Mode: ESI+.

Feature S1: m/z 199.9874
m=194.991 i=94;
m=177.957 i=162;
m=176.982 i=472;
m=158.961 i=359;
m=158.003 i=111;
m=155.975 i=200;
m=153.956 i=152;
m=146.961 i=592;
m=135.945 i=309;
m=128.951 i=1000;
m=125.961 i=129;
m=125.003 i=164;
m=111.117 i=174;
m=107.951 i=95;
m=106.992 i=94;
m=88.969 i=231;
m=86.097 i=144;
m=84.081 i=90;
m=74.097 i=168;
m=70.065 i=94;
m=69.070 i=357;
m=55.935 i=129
Reads as inorganic or metal-containing ion. (p = 0.80). RT = 1.0 min

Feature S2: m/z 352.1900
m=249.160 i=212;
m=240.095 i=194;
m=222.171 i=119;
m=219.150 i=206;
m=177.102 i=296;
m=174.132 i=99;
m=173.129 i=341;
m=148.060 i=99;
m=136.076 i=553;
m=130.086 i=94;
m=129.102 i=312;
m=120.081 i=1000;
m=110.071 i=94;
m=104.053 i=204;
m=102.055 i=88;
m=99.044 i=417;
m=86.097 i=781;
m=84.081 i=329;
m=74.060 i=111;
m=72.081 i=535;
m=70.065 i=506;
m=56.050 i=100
Low-mass fragments fit 120.081 C8H10N+, 86.097 C5H12N+, 72.081 C4H10N+. Tentative formulas, best first: C14H30N3O5S+ (96% of fragment height). RT = 1.0 min

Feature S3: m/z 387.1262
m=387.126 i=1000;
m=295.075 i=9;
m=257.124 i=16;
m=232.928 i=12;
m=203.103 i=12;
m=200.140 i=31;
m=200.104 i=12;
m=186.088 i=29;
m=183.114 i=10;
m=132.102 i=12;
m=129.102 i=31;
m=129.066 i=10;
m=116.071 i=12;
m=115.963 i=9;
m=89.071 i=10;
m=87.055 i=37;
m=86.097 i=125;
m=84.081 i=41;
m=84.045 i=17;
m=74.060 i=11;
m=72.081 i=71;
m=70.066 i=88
Low-mass fragments fit 86.097 C5H12N+, 72.081 C4H10N+, 70.066 C4H8N+. Tentative formulas, best first: C13H19N6O8+ (93% of fragment height). RT = 1.0 min

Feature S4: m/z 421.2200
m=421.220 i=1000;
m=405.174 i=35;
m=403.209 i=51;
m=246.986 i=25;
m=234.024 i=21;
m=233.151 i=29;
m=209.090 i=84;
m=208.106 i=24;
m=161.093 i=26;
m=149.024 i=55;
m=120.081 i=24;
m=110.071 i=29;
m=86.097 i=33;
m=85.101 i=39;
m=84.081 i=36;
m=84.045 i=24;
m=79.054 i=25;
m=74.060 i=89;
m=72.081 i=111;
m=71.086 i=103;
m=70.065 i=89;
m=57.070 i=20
Losses from the precursor: H2O to 403.209. Low-mass fragments fit 74.060 C3H8NO+, 72.081 C4H10N+, 71.086 C5H11+. Tentative formulas, best first: C18H33N2O9+ (88% of fragment height); C19H29N6O5+ (88% of fragment height). RT = 1.0 min

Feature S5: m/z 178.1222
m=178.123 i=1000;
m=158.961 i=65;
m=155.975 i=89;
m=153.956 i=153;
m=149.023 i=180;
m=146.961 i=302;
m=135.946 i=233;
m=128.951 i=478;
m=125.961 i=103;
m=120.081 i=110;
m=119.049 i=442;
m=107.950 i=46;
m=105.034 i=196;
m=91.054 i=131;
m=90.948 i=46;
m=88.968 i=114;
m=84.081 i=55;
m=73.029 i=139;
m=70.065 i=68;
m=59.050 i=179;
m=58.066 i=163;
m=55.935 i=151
Losses from the precursor: C3H9N to 119.049. The ion is C11H16NO+. RT = 1.0 min

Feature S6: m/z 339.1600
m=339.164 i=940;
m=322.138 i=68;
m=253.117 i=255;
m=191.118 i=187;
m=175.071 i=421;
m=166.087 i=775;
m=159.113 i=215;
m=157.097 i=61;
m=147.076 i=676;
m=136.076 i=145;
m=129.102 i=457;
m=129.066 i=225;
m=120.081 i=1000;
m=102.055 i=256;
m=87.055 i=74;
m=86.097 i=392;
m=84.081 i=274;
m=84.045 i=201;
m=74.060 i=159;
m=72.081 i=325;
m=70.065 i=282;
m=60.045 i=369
Low-mass fragments fit 147.076 C5H11N2O3+, 120.081 C8H10N+, 86.097 C5H12N+. RT = 1.0 min

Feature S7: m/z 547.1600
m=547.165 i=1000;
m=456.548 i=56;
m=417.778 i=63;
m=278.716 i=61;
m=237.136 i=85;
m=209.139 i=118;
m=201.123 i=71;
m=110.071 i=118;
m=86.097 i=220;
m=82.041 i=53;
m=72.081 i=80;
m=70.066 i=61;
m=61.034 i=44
Low-mass fragments fit 86.097 C5H12N+, 72.081 C4H10N+, 70.066 C4H8N+. RT = 1.0 min

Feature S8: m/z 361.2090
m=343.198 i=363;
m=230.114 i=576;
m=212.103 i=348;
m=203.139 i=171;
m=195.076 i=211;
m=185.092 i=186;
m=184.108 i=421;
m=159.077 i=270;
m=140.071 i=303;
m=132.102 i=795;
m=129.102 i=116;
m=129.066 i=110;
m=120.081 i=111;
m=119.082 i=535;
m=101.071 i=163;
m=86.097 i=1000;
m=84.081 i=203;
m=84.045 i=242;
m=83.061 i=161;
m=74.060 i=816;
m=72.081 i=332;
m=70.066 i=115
Losses from the precursor: H2O to 343.198. [M+H]+ of C15H28N4O6; a weak lead is Gln-Thr-Leu, CC(C)CC(NC(=O)C(NC(=O)C(N)CCC(N)=O)C(C)O)C(=O)O or something close to it. (p = 0.51). RT = 1.0 min.
Candidates for C15H28N4O6 [M+H]+, with the chance of each: Gln-Thr-Leu, CC(C)CC(NC(=O)C(NC(=O)C(N)CCC(N)=O)C(C)O)C(=O)O, p=30% | Gln-Thr-Ile, CCC(C)C(NC(=O)C(NC(=O)C(N)CCC(N)=O)C(C)O)C(=O)O, p=11% | something else, p=59%

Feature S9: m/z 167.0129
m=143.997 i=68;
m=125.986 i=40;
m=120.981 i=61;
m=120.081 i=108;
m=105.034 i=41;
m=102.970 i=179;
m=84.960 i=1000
Likely calcium adduct ion: CaC5H7N2O2+. (p = 0.86). RT = 1.0 min

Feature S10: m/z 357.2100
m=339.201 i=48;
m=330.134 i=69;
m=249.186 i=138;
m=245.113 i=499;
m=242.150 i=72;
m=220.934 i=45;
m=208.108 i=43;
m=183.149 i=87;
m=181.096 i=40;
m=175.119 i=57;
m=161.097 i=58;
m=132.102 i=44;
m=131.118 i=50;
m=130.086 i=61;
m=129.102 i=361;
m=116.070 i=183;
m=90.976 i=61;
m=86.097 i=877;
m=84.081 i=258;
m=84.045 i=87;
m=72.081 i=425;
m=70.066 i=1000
Tentative composition C16H29N4O5+. (p = 0.76). RT = 1.1 min

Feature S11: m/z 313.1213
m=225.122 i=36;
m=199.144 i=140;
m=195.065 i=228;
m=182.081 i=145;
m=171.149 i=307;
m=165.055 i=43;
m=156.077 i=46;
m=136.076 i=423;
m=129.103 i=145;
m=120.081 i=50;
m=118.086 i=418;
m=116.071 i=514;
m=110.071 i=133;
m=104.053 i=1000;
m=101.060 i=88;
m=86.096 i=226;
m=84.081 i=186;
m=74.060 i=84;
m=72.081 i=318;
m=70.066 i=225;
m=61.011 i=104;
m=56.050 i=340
[M+H]+ of C14H20N2O4S; a weak lead is Methionyl-tyrosine, CSCCC(N)C(=O)NC(Cc1ccc(O)cc1)C(=O)O or something close to it. (p = 0.58). RT = 1.1 min.
Candidates for C14H20N2O4S [M+H]+, with the chance of each: Methionyl-tyrosine, CSCCC(N)C(=O)NC(Cc1ccc(O)cc1)C(=O)O, p=58% | something else, p=42%

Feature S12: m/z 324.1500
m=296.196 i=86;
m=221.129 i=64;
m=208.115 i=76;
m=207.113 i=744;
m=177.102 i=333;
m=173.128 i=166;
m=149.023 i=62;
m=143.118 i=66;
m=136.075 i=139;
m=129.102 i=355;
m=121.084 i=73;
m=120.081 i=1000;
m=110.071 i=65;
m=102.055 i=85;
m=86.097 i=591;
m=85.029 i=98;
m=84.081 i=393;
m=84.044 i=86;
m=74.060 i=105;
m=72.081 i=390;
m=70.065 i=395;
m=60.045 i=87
Low-mass fragments fit 120.081 C8H10N+, 86.097 C5H12N+, 70.065 C4H8N+. RT = 1.1 min

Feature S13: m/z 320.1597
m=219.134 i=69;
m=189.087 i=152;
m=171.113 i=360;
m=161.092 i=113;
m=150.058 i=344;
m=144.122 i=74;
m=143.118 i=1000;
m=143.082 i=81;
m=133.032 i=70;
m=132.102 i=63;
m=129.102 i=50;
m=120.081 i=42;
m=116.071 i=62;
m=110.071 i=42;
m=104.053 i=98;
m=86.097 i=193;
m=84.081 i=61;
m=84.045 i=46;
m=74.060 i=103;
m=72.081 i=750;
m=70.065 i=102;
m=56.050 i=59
Tentative composition C16H22N3O4+. This ion alone may not settle the call. (p = 0.82). RT = 1.1 min

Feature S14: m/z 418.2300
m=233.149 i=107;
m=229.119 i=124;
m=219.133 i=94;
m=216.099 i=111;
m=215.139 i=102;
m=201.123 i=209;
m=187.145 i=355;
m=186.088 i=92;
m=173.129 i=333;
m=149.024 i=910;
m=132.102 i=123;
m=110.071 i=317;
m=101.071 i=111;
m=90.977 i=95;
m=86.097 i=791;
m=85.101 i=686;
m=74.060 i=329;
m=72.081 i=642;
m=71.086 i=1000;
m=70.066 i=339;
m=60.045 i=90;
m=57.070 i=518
Tentative composition C17H32N5O7+. This ion alone may not settle the call. (p = 0.88). RT = 1.1 min

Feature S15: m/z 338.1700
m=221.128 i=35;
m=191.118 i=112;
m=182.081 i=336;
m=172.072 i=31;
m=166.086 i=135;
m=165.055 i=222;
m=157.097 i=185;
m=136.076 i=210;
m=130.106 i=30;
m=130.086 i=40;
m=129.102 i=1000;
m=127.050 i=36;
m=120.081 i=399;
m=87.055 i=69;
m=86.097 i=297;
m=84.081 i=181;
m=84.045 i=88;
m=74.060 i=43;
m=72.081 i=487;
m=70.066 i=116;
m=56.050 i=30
[M+H]+ of C16H23N3O5; a weak lead is Val-Gly-Tyr, CC(C)C(N)C(=O)NCC(=O)NC(Cc1ccc(O)cc1)C(=O)O or something close to it. (p = 0.52). RT = 1.1 min.
Candidates for C16H23N3O5 [M+H]+, with the chance of each: Val-Gly-Tyr, CC(C)C(N)C(=O)NCC(=O)NC(Cc1ccc(O)cc1)C(=O)O, p=34% | Gly-Val-Tyr, CC(C)C(NC(=O)CN)C(=O)NC(Cc1ccc(O)cc1)C(=O)O, p=8% | something else, p=58%

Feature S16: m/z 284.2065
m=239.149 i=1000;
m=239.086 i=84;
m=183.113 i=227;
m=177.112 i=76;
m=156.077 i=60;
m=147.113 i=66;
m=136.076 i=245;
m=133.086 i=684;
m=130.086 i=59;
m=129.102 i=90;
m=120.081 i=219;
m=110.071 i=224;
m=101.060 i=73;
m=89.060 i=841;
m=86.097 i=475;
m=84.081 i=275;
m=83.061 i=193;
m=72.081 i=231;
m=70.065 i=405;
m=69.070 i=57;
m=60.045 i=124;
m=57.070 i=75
Losses from the precursor: C2H7N to 239.149. The ion is C12H30NO6+. A better scan would help confirm this. (p = 0.96). RT = 1.1 min

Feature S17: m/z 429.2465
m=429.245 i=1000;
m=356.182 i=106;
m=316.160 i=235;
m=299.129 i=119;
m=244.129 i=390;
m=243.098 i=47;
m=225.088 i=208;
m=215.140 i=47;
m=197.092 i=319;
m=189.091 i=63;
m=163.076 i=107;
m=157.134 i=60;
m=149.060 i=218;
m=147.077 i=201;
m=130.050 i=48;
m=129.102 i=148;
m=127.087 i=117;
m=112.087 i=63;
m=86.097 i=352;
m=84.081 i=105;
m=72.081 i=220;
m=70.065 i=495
Low-mass fragments fit 86.097 C5H12N+, 72.081 C4H10N+, 70.065 C4H8N+. Tentative formulas, best first: C18H33N6O6+ (96% of fragment height). RT = 1.1 min

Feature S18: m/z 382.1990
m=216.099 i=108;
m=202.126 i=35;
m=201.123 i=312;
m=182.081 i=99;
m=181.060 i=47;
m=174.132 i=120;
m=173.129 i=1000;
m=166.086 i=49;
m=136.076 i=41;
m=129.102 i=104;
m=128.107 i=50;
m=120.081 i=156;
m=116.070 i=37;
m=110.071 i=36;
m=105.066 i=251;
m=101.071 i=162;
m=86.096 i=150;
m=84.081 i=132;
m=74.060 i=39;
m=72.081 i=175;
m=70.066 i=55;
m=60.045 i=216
[M+H]+ of C18H27N3O6; a weak lead is Thr-Val-Tyr, CC(C)C(NC(=O)C(N)C(C)O)C(=O)NC(Cc1ccc(O)cc1)C(=O)O or something close to it. (p = 0.52). RT = 1.1 min.
Candidates for C18H27N3O6 [M+H]+, with the chance of each: Thr-Val-Tyr, CC(C)C(NC(=O)C(N)C(C)O)C(=O)NC(Cc1ccc(O)cc1)C(=O)O, p=20% | Val-Thr-Tyr, CC(C)C(N)C(=O)NC(C(=O)NC(Cc1ccc(O)cc1)C(=O)O)C(C)O, p=5% | Ser-Ile-Tyr, CCC(C)C(NC(=O)C(N)CO)C(=O)NC(Cc1ccc(O)cc1)C(=O)O, p=5% | something else, p=70%

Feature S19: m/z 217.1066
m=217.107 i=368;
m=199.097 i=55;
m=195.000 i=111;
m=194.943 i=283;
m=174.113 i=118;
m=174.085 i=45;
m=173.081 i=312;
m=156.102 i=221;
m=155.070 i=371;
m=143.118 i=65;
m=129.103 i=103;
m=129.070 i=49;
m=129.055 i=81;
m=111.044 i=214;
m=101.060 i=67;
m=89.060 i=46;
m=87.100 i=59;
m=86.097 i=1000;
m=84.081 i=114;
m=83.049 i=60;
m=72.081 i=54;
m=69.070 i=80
Low-mass fragments fit 156.102 C8H14NO2+, 86.097 C5H12N+, 84.081 C5H10N+. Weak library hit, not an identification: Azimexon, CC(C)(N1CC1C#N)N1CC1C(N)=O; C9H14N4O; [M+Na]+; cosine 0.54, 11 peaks. RT = 1.1 min

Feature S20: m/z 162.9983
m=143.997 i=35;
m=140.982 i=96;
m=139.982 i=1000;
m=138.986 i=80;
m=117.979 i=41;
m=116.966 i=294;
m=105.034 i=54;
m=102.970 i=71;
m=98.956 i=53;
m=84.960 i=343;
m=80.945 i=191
Reads as inorganic or metal-containing ion. (p = 0.80). RT = 1.1 min

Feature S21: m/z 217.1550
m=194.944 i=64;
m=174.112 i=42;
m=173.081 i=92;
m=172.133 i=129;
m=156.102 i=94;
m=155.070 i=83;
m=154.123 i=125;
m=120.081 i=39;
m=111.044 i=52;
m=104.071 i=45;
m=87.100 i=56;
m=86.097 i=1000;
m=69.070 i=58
Losses from the precursor: CH3NO to 172.133. C10H21N2O3+; most likely C10H20N2O3 as [M+H]+. No structure assigned. (p = 0.84). RT = 1.2 min

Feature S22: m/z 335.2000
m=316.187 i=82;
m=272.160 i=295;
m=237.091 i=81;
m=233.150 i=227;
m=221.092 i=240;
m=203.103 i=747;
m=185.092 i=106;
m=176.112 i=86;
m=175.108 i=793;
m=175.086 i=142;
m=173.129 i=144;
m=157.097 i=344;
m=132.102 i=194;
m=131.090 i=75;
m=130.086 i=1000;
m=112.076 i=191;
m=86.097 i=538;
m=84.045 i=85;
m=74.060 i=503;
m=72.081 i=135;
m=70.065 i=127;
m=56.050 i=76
Low-mass fragments fit 86.097 C5H12N+, 74.060 C3H8NO+, 72.081 C4H10N+. Tentative formulas, best first: C15H31N2O4S+ (84% of fragment height). RT = 1.2 min

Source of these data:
Organism: Rattus norvegicus
Acquired on: Q Exactive
Study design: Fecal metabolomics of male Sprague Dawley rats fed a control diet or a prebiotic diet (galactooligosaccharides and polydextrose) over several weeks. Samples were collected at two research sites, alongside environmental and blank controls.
Material: feces
Title: ONR RatStudy
Keywords: Sleep Deprivation
Accession: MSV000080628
